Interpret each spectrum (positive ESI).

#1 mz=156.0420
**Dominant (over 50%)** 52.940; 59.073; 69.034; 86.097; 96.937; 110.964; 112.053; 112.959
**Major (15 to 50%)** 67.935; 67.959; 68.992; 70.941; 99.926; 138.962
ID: Losses from the precursor: CO2 to 112.053.

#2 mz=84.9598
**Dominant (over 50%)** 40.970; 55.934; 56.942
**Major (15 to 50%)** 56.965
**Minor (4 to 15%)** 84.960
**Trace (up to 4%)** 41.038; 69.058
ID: Reads as inorganic or metal-containing ion. (p = 0.80).

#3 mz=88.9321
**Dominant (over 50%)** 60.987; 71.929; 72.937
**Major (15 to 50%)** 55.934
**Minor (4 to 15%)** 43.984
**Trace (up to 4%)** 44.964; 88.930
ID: Reads as inorganic or metal-containing ion. (p = 0.80).

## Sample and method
Organism: Homo sapiens
MS platform: 6545 Q-TOF LC/MS
Dose: 50 uL injection
Data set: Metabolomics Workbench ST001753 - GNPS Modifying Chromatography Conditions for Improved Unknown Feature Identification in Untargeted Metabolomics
